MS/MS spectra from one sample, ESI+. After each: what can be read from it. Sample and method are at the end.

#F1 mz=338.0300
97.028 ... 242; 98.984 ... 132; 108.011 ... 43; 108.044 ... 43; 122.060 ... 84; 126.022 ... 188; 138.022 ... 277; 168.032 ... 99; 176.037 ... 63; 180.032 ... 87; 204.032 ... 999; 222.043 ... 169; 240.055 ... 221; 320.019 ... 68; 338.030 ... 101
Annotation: Likely formula C7H16NO10PS ([M+H]+, ion C7H17NO10PS+). Much of the strong signal is not assigned to this ion. Eluted at 0.3 min.

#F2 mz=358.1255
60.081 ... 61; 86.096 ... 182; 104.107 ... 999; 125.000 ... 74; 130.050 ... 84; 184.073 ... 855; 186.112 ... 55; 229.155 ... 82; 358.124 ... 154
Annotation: Tentatively the lipid LPC 4:1;O2 (C12H24NO9P, [M+H]+). Eluted at 0.3 min.
Annotated peaks: 358.124 = precursor | 186.112 = C9H16NO3+ | 184.073 = C5H15NO4P+ | 130.050 = C5H8NO3+ | 125.000 = C2H6O4P+ | 104.107 = C5H14NO+ | 86.096 = C5H12N+ | 60.081 = C3H10N+

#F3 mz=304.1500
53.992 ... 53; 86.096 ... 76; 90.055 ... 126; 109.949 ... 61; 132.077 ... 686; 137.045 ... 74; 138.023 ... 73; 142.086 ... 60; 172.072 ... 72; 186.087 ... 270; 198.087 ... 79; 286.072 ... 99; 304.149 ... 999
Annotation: Ranked ion formulas (unconfirmed): C12H22N3O6+ (score 0.67, explains 74%). If right, neutral C12H21N3O6, [M+H]+. Assuming C12H22N3O6+: main product ions: 198.087 C8H12N3O3+, 186.087 C7H12N3O3+, 172.072 C6H10N3O3+, 142.086 C7H12NO2+, 137.045 C4H9O5+, 132.077 C4H10N3O2+, 90.055 C3H8NO2+, 86.096 C5H12N+. Eluted at 0.4 min.

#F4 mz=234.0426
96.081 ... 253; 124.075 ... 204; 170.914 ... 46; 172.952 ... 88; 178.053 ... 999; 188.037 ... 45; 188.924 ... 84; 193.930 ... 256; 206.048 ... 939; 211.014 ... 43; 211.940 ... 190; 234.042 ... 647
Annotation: Likely formula C8H11NO5S ([M+H]+, ion C8H12NO5S+). Eluted at 0.4 min.
Annotated peaks: 234.042 = precursor | 206.048 = C7H12NO4S+ (loss of CO) | 188.037 = C7H10NO3S+ (loss of CH2O2) | 178.053 = C6H12NO3S+ (loss of C2O2) | 124.075 = C7H10NO+ | 96.081 = C6H10N+
Structure candidates for C8H11NO5S [M+H]+, most likely first: Sulbactam, CC1(C)C(C(=O)O)N2C(=O)CC2S1(=O)=O, p=34% | other, p=66%

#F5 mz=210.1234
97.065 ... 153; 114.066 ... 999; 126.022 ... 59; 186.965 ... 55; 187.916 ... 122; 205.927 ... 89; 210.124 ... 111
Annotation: Ion formula probably C10H16N3O2+. Eluted at 0.4 min.
Annotated peaks: 210.124 = precursor | 114.066 = C4H8N3O+ (loss of C6H8O) | 97.065 = C6H9O+

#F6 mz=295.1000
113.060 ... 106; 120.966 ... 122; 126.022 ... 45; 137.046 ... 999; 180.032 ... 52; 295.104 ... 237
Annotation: By mass alone: 137.046 C5H5N4O+, 113.060 C6H9O2+. Eluted at 0.5 min.

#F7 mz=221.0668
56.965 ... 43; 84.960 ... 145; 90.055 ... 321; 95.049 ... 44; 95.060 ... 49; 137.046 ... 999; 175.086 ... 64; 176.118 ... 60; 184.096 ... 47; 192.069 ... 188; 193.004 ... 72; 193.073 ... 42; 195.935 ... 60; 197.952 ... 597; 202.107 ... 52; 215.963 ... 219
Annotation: By mass alone: 137.046 C5H5N4O+, 90.055 C3H8NO2+. Eluted at 0.5 min.

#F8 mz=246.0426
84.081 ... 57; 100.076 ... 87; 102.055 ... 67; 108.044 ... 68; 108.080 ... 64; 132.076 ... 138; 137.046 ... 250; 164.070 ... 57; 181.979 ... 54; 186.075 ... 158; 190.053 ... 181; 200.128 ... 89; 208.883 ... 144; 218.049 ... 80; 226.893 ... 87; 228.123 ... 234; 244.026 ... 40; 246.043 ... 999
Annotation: Neutral losses: CO to 218.049. By mass alone: 108.080 C7H10N+, 102.055 C4H8NO2+, 100.076 C5H10NO+, 84.081 C5H10N+. Eluted at 0.5 min.

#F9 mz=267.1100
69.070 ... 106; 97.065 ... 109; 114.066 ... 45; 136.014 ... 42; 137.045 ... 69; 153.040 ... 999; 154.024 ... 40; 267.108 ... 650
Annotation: Ion formula probably C11H15N4O4+. Eluted at 0.5 min.
Annotated peaks: 267.108 = precursor | 154.024 = C5H4N3O3+ | 153.040 = C5H5N4O2+ | 137.045 = C5H5N4O+ | 114.066 = C4H8N3O+ | 97.065 = C6H9O+ | 69.070 = C5H9+

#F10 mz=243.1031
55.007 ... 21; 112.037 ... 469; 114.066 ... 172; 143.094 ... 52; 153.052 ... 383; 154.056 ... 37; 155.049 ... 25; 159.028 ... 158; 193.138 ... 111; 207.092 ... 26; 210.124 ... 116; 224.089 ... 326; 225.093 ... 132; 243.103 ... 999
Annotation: Tentatively pantothenic acid, CC(C)(CO)C(O)C(=O)NCCC(=O)O or a related isomer (C9H17NO5, [M+Na]+). What was isolated is the M+1 isotope of that ion. Eluted at 0.5 min.

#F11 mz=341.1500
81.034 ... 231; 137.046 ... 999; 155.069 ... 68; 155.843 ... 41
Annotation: By mass alone: 137.046 C5H5N4O+, 81.034 C5H5O+. Eluted at 0.6 min.

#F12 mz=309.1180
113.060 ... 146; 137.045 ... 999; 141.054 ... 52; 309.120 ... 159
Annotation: [M+H]+ of C13H16N4O5; best candidate, uncertain: 2',3'-O-Isopropylideneinosine, CC1(C)OC2C(CO)OC(n3cnc4c(=O)[nH]cnc43)C2O1. Eluted at 0.7 min.
Annotated peaks: 309.120 = precursor | 141.054 = C7H9O3+ | 137.045 = C5H5N4O+ | 113.060 = C6H9O2+
Structure candidates for C13H16N4O5 [M+H]+, most likely first: 2',3'-O-Isopropylideneinosine, CC1(C)OC2C(CO)OC(n3cnc4c(=O)[nH]cnc43)C2O1, p=66% | other, p=34%

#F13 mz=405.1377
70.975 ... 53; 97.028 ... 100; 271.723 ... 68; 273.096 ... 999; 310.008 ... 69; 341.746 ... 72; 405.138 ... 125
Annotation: Ranked ion formulas (unconfirmed): C17H25O11+ (score 0.33, explains 56%). Neutral losses: C5H8O4 to 273.096. By mass alone: 97.028 C5H5O2+. Eluted at 1.0 min.

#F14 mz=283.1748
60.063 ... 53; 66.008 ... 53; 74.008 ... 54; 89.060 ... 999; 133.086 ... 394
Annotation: [M+H]+ of C12H26O7, probably Hexaethylene glycol, OCCOCCOCCOCCOCCOCCO. Likely class: Organooxygen compounds. Eluted at 1.6 min.
Annotated peaks: 133.086 = C6H13O3+ | 89.060 = C4H9O2+
Structure candidates for C12H26O7 [M+H]+, most likely first: Hexaethylene glycol, OCCOCCOCCOCCOCCOCCO, p=86% | other, p=14%

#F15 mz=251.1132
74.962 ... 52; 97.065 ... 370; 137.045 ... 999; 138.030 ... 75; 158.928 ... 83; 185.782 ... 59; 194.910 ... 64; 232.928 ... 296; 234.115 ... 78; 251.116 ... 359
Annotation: Likely formula C11H14N4O3 ([M+H]+, ion C11H15N4O3+). Eluted at 1.9 min.
Annotated peaks: 251.116 = precursor | 138.030 = C5H4N3O2+ | 137.045 = C5H5N4O+ | 97.065 = C6H9O+

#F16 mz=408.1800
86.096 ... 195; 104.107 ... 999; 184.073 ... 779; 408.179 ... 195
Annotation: Ranked ion formulas (unconfirmed): C24H26NO5+ (score 0.89, explains 71%); C19H31NNaO5S+ (score 0.09, explains 80%). If right, neutral C24H25NO5, [M+H]+. Assuming C24H26NO5+: fragments: 104.107 C5H14NO+, 86.096 C5H12N+. Eluted at 2.1 min.

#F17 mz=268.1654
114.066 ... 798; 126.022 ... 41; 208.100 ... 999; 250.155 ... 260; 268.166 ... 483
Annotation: Neutral losses: H2O to 250.155. By mass alone: 114.066 C4H8N3O+. Eluted at 2.1 min.

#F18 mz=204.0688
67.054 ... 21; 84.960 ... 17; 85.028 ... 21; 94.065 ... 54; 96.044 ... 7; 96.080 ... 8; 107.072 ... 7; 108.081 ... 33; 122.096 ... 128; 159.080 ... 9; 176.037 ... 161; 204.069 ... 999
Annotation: Ranked ion formulas (unconfirmed): C8H14NO3S+ (score 0.77, explains 80%). Assuming C8H14NO3S+: peaks explained: 176.037 C6H10NO3S+, 122.096 C8H12N+, 108.081 C7H10N+, 96.080 C6H10N+, 96.044 C5H6NO+, 94.065 C6H8N+, 85.028 C4H5O2+, 67.054 C5H7+. Neutral losses: C2H4 to 176.037. Eluted at 2.3 min.

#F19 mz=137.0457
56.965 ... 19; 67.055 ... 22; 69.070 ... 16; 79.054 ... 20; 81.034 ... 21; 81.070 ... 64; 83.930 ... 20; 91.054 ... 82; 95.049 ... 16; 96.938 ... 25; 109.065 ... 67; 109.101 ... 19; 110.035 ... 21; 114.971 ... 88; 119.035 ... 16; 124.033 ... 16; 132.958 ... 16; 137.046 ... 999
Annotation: Ion formula probably C5H5N4O+. This spectrum alone may not be enough to confirm it. Eluted at 2.3 min.

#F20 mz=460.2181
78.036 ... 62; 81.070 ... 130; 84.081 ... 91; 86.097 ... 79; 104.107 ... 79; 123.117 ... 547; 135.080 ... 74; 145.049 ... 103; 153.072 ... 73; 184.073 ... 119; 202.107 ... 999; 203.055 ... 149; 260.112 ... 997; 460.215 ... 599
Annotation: Ion formula probably C21H34NO10+. Eluted at 2.3 min.
Annotated peaks: 460.215 = precursor | 260.112 = C11H18NO6+ | 203.055 = C8H11O6+ | 202.107 = C9H16NO4+ | 184.073 = C9H12O4+• | 145.049 = C6H9O4+ | 135.080 = C9H11O+ | 123.117 = C9H15+ | 104.107 = C5H14NO+ | 86.097 = C5H12N+ | 84.081 = C5H10N+ | 81.070 = C6H9+
Structure candidates for C21H33NO10 [M+H]+, most likely first: CC1(C)CC(OC(=O)CCC(=O)O)CC(C)(C)N1CCOC(=O)CCC(=O)OCC(=O)O (in silico), p=11% | other, p=89%

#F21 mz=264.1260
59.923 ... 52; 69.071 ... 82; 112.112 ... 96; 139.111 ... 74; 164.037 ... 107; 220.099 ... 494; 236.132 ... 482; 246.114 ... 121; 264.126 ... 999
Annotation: Neutral losses: CO to 236.132. By mass alone: 139.111 C9H15O+, 112.112 C7H14N+. Eluted at 2.4 min.

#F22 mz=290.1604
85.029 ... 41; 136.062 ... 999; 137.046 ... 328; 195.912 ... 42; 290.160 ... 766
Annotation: Ion formula probably C14H20N5O2+. Eluted at 2.4 min.
Annotated peaks: 290.160 = precursor | 137.046 = C5H5N4O+ | 136.062 = C5H6N5+ | 85.029 = C4H5O2+

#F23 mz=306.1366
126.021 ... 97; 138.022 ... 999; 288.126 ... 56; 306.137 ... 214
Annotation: Ranked ion formulas (unconfirmed): C13H24NO5S+ (score 0.35, explains 67%). Eluted at 2.5 min.

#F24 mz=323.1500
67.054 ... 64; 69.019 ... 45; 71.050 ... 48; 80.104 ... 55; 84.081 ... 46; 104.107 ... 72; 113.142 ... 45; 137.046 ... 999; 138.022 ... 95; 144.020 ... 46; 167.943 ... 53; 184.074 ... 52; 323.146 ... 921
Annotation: Ranked ion formulas (unconfirmed): C18H19N4O2+ (score 0.83, explains 69%). If right, neutral C18H18N4O2, [M+H]+. Assuming C18H19N4O2+: fragment formulas: 137.046 C5H5N4O+, 84.081 C5H10N+, 71.050 C4H7O+, 67.054 C5H7+. Eluted at 2.5 min.

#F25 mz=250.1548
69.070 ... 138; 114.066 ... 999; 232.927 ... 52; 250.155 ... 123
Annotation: Ranked ion formulas (unconfirmed): C13H20N3O2+ (score 0.51, explains 65%). If right, neutral C13H19N3O2, [M+H]+. Assuming C13H20N3O2+: assigned ions: 114.066 C4H8N3O+, 69.070 C5H9+. Eluted at 2.6 min.

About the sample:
Organism: Mus musculus
Instrument: Q Exactive
Preparation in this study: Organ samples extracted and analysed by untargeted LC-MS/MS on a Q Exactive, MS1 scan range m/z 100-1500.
Material: heart
Sex: female
Study: ABX 3D Mouse Plates 22-28
